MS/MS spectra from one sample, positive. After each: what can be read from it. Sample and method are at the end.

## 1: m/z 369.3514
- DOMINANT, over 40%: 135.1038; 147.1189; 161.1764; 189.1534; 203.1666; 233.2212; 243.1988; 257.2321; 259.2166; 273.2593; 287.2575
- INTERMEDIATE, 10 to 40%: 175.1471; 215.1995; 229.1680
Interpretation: Best ion formula, uncertain: C27H45+. Much of the strong signal is not assigned to this ion. RT 28.2 min.

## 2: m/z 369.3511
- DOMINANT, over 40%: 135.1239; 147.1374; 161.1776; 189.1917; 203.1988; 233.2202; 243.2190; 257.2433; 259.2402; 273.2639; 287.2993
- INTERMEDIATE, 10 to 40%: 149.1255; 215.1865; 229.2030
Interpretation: The ion is C27H45+. This scan alone may not settle the call. Much of the strong signal is not assigned to this ion. RT 28.3 min.

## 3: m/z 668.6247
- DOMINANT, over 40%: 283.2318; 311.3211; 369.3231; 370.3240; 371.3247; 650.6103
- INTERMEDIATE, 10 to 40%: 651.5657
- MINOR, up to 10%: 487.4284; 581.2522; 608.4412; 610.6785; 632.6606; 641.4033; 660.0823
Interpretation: Best ion formula, uncertain: C45H80NO2+. The selected precursor is its M+2 isotope peak. RT 28.5 min.

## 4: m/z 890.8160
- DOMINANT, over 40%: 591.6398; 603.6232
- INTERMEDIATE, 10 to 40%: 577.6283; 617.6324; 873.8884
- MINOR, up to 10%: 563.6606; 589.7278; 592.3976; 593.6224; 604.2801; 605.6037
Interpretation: The ion is C56H108NO6+. This scan alone may not settle the call. RT 28.4 min.

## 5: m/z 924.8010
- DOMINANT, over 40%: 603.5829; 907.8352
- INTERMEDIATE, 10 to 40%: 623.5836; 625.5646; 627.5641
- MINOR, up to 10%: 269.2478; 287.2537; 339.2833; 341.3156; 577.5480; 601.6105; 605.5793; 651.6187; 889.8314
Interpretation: The ion is C59H106NO6+. This scan alone may not settle the call. RT 27.7 min.

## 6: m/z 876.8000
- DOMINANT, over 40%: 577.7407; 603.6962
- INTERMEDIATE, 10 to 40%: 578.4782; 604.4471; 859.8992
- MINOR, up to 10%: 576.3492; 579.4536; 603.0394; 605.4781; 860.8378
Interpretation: The ion is C55H106NO6+. This scan alone may not settle the call. RT 28.1 min.

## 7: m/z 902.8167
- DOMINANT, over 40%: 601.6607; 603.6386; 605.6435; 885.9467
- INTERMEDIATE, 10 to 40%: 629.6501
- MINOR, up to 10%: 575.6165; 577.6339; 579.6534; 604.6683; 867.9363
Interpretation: The ion is C57H108NO6+. RT 28.4 min.

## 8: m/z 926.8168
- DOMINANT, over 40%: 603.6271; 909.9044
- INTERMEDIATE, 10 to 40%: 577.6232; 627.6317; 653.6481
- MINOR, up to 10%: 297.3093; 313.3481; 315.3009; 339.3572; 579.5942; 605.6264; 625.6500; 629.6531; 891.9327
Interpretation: Best ion formula, uncertain: C59H108NO6+. RT 28.0 min.

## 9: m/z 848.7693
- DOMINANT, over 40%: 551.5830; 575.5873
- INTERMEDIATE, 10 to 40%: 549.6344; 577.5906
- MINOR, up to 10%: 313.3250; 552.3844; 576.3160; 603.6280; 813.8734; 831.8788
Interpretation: The ion is C53H102NO6+. This scan alone may not settle the call. RT 27.8 min.

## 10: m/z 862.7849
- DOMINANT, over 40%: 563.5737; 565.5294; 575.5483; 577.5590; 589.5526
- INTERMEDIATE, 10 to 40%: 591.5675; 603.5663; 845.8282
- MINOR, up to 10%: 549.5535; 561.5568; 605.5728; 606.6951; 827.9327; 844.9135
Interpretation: Best ion formula, uncertain: C54H104NO6+. This scan alone may not settle the call. RT 28.1 min.

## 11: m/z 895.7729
- DOMINANT, over 40%: 613.6304 [C43H81O+]; 625.6313 [C44H81O+]
- INTERMEDIATE, 10 to 40%: 639.6699
- MINOR, up to 10%: 591.6758; 599.6266; 603.6736; 611.6826; 614.5822; 626.6655
Interpretation: C56H104NaO6+; most likely C56H104O6 as [M+Na]+. No structure assigned. Class: Glycerolipids. This scan alone may not settle the call. Estimated probability 0.92. RT 28.5 min.

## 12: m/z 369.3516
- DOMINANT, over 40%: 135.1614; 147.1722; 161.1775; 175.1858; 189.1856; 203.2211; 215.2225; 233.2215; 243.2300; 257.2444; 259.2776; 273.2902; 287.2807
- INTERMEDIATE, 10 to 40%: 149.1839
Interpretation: The ion is C27H45+. This scan alone may not settle the call. Much of the strong signal is not assigned to this ion. RT 28.5 min.

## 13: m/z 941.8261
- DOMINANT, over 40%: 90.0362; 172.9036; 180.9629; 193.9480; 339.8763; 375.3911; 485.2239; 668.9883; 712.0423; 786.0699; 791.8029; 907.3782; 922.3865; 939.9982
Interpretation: The ion is C59H109N2O6+. Another ion of the same compound would help confirm this. RT 27.8 min.

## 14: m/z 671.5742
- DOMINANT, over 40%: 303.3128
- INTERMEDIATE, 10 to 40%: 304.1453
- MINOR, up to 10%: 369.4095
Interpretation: The ion is C45H76NaO2+. This scan alone may not settle the call. Much of the strong signal is not assigned to this ion. RT 28.5 min.

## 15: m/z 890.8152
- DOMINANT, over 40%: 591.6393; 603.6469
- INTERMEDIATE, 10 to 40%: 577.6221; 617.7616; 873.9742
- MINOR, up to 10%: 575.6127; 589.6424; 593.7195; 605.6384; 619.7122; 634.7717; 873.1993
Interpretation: The ion is C56H108NO6+. This scan alone may not settle the call. RT 28.6 min.

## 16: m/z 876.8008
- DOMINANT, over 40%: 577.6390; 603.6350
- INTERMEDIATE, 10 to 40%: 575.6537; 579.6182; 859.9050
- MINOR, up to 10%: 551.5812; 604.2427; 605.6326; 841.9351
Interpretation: The ion is C55H106NO6+. This scan alone may not settle the call. RT 28.4 min.

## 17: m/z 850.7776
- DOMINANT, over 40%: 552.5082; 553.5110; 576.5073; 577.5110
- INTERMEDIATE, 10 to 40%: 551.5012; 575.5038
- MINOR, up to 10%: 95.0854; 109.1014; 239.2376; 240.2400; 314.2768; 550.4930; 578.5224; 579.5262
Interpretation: The ion is C53H102NO6+. The selected precursor is its M+2 isotope peak. RT 27.9 min.

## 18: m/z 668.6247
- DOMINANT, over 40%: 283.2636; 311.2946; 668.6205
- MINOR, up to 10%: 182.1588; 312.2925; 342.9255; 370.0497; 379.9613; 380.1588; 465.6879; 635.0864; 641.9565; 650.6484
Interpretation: A weak lead: CE 18:2, C45H76O2, [M+NH4]+. The selected precursor is its M+2 isotope peak. Estimated probability 0.64. RT 28.5 min.

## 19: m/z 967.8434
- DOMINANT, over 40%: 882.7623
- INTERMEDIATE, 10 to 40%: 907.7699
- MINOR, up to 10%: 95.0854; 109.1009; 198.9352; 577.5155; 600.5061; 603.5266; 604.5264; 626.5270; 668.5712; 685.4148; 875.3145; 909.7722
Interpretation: Best ion formula, uncertain: C61H111N2O6+. Another ion of the same compound would help confirm this. RT 28.1 min.

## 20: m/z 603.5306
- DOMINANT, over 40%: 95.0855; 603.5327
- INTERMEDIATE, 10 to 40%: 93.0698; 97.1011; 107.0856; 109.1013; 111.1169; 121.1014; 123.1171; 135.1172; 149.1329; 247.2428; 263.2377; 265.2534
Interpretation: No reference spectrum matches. Candidate ion formulas, none certain: C34H71N2O6+ (score 0.74, explains 86%). If C34H71N2O6+: fragments: 265.2534 C18H33O+, 263.2377 C18H31O+, 247.2428 C18H31+, 149.1329 C11H17+, 135.1172 C10H15+, 123.1171 C9H15+, 121.1014 C9H13+, 111.1169 C8H15+, 109.1013 C8H13+, 107.0856 C8H11+, 97.1011 C7H13+, 95.0855 C7H11+, 93.0698 C7H9+. RT 27.8 min.

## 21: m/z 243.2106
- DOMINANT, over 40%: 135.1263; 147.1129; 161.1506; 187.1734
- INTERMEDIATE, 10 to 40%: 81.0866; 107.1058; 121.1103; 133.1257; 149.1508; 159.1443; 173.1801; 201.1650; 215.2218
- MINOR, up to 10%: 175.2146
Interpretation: The ion is C18H27+. This scan alone may not settle the call. Much of the strong signal is not assigned to this ion. RT 28.5 min.

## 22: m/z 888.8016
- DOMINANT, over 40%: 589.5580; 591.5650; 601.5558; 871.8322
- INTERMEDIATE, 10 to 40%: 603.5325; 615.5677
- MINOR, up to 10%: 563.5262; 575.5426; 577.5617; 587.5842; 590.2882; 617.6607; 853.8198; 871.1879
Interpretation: Best ion formula, uncertain: C56H106NO6+. This scan alone may not settle the call. RT 28.1 min.

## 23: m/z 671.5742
- DOMINANT, over 40%: 303.2303 [C18H32NaO2+]; 671.5760 [precursor]
- INTERMEDIATE, 10 to 40%: 304.2336; 369.3527 [C27H45+]
- MINOR, up to 10%: 95.0855; 109.1013; 135.1172; 147.1173 [C11H15+]; 149.1329; 161.1329 [C12H17+]; 175.1487; 215.1801; 243.2113; 370.3558
Interpretation: A weak lead: CE 18:2, C45H76O2, [M+Na]+. Estimated probability 0.57. RT 28.5 min.

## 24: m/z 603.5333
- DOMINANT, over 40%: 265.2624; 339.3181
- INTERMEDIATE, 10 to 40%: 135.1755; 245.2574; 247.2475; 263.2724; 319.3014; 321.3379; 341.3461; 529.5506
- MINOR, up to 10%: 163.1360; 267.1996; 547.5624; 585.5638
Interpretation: The ion is C39H71O4+. This scan alone may not settle the call. RT 28.4 min.

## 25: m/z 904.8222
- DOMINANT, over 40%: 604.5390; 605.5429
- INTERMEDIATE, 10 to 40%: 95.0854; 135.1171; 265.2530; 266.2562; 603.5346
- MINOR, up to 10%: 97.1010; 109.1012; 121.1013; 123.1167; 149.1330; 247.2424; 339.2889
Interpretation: The ion is C57H108NO6+. The selected precursor is its M+2 isotope peak. RT 28.2 min.

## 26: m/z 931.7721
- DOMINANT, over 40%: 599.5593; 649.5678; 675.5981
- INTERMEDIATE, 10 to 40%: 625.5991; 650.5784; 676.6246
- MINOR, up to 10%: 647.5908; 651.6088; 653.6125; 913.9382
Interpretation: The ion is C59H104NaO6+. This scan alone may not settle the call. RT 28.0 min.

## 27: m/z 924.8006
- DOMINANT, over 40%: 577.5695 [C42H73+]
- INTERMEDIATE, 10 to 40%: 651.6050; 907.8416
- MINOR, up to 10%: 295.2263; 313.2534 [C22H33O+]; 339.3401; 579.5496 [C41H71O+]; 603.5801; 605.5944; 623.5695; 625.5507; 627.5827; 889.8267
Interpretation: C59H106NO6+; most likely C59H102O6 as [M+NH4]+. No structure assigned. Estimated probability 0.77. RT 27.8 min.

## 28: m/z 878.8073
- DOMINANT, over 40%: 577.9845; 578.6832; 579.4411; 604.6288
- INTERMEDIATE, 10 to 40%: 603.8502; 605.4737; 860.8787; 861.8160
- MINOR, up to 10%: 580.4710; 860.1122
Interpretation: Best ion formula, uncertain: C55H106NO6+. The selected precursor is its M+2 isotope peak. RT 28.1 min.

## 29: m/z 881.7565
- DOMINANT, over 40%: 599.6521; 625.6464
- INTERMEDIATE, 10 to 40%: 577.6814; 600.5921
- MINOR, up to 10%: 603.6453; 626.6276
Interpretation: The ion is C55H102NaO6+. This scan alone may not settle the call. RT 28.2 min.

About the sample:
Organism: Homo sapiens
Mass spectrometer: LTQ Velos ETD
Study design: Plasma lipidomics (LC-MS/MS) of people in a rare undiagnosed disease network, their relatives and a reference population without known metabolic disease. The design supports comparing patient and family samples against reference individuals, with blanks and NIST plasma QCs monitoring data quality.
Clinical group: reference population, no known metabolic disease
Method: LC-MS/MS lipidomics positive mode
Material: blood plasma
Data set: Undiagnosed Disease Network Study Results, Plasma lipidomics and metabolomics
